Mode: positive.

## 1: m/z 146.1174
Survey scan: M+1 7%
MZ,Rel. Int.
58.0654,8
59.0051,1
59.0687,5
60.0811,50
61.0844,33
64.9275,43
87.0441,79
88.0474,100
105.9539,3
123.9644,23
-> Composition C7H16NO2+; not identified further. Some main peaks are unassigned, so the spectrum may be mixed. Retention time: 8.6 min. Energy setting: 53.

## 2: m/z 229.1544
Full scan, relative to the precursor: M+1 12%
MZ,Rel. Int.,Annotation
53.0827,5,
55.0546,24,C4H7+
56.0498,70,C3H6N+
69.0699,32,C5H9+
72.0810,14,C4H10N+
72.9073,6,
83.9079,5,
86.0965,47,C5H12N+
92.0043,14,
100.0758,73,C5H10NO+
112.0767,7,C6H10NO+
132.1019,15,C6H14NO2+ (loss of C5H7NO)
168.1382,44,C10H18NO+ (loss of CH3NO2)
214.1437,100,
-> Ion formula probably C11H21N2O3+. Estimated probability 0.75. Retention time: 8.7 min. Energy setting: 53.

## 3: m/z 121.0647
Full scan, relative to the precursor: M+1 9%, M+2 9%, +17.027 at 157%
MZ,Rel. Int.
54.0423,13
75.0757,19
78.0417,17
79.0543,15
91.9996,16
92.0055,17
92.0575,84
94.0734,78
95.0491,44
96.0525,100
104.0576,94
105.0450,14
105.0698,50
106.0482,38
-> Composition C8H9O+; not identified further. Some main peaks are unassigned, so the spectrum may be mixed. Retention time: 8.7 min. Energy setting: 53.

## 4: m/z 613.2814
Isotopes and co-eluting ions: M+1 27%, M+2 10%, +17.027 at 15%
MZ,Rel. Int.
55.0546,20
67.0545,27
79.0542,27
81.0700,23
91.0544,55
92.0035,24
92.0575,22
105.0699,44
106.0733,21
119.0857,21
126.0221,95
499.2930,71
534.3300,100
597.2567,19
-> Low-mass fragments fit 119.0857 C9H11+, 105.0699 C8H9+, 91.0544 C7H7+, 81.0700 C6H9+, 79.0542 C6H7+, 67.0545 C5H7+, 55.0546 C4H7+. Often a marker: 91.0544 (benzyl or tropylium); isomers are possible. Formula: undetermined. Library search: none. Retention time: 9.2 min. Energy setting: 53.

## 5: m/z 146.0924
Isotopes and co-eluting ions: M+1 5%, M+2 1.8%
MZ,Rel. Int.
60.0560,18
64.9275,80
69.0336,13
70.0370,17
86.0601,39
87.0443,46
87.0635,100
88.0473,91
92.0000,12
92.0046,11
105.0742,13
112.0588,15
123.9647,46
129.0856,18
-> C5H12N3O2+; most likely C5H11N3O2 as [M+H]+. No structure assigned. Some main peaks are unassigned, so the spectrum may be mixed. Retention time: 9.5 min. Energy setting: 53.

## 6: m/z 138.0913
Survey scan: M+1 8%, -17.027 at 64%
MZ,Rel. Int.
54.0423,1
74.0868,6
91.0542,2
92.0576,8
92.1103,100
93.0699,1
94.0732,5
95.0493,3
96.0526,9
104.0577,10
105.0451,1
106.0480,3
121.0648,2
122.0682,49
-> Ion formula probably C8H12NO+. Some main peaks are unassigned, so the spectrum may be mixed. Retention time: 8.7 min. Energy setting: 53.

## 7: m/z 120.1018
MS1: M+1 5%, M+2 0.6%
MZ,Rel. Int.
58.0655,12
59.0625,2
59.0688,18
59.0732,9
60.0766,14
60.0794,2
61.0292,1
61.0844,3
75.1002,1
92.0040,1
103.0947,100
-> Ion formula probably C5H14NO2+. Some main peaks are unassigned, so the spectrum may be mixed. Retention time: 9.2 min. Energy setting: 53.

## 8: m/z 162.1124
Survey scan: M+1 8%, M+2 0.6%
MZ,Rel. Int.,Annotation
57.0339,11,C3H5O+
58.0654,36,C3H8N+
59.0732,13,
60.0811,97,C3H10N+
61.0844,22,
80.0495,20,C5H6N+ (loss of C2H10O3)
85.0284,22,C4H5O2+ (loss of C3H11NO)
86.0318,12,
87.0326,24,
102.0915,32,C5H12NO+ (loss of C2H4O2)
104.0424,22,
104.0970,13,
105.0433,100,
123.0554,47,
-> Composition C7H16NO3+; not identified further. Likely class: Organonitrogen compounds. Estimated probability 1.00. Retention time: 9.3 min. Energy setting: 53.

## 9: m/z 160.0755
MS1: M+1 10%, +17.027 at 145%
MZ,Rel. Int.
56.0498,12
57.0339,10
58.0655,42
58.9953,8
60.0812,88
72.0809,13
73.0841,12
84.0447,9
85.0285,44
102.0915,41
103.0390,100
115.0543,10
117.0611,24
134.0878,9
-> Composition C10H10NO+; not identified further. A better scan would help confirm this. Some main peaks are unassigned, so the spectrum may be mixed. Retention time: 9.6 min. Energy setting: 53.

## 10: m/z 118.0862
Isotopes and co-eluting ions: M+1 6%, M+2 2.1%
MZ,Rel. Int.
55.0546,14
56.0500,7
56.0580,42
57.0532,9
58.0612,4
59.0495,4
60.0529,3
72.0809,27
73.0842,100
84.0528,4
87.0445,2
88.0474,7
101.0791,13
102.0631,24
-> Composition C5H12NO2+; not identified further. Some main peaks are unassigned, so the spectrum may be mixed. Retention time: 9.5 min. Energy setting: 53.

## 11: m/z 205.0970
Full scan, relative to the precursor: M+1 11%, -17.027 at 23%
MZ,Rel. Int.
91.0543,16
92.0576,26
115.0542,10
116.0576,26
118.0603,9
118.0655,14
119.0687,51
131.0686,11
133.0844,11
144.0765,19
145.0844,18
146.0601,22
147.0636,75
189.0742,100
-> Composition C11H13N2O2+; not identified further. Some main peaks are unassigned, so the spectrum may be mixed. Retention time: 8.8 min. Energy setting: 53.

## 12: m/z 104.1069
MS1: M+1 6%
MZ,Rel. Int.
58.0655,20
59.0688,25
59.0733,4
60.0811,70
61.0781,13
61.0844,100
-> Composition C5H14NO+; not identified further. Possibly formed in the source. Some main peaks are unassigned, so the spectrum may be mixed. Retention time: 8.9 min. Energy setting: 53.

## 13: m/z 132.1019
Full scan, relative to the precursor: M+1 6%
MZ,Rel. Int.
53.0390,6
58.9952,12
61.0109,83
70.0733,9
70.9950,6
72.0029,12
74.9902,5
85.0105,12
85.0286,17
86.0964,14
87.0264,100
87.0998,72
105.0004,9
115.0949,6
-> C6H14NO2+; most likely C6H13NO2 as [M+H]+. No structure assigned. Some main peaks are unassigned, so the spectrum may be mixed. Retention time: 9.2 min. Energy setting: 53.

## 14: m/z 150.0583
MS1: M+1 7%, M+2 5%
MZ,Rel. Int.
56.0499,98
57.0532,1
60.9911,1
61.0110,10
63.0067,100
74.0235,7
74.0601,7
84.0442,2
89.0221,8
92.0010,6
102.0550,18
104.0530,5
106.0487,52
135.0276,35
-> Composition C5H12NO2S+; not identified further. Some main peaks are unassigned, so the spectrum may be mixed. Retention time: 9.1 min. Energy setting: 53.

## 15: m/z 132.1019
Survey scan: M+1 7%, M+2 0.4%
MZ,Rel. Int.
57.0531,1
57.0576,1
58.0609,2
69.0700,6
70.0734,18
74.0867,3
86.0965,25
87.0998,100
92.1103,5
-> C6H14NO2+; most likely C6H13NO2 as [M+H]+. No structure assigned. Some main peaks are unassigned, so the spectrum may be mixed. Retention time: 8.8 min. Energy setting: 53.

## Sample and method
Sample origin: Mus musculus
Instrument: Thermo Q Exactive Orbitrap
Material: duodenum intestinal content
Time: 4 h after injection
Treatment: vehicle (saline)
Run details: chromatography: HILIC; Merck SeQuant ZIC-HILIC (150 x 2.1 mm, 5 µm); sample source: Intestinal content
Dataset: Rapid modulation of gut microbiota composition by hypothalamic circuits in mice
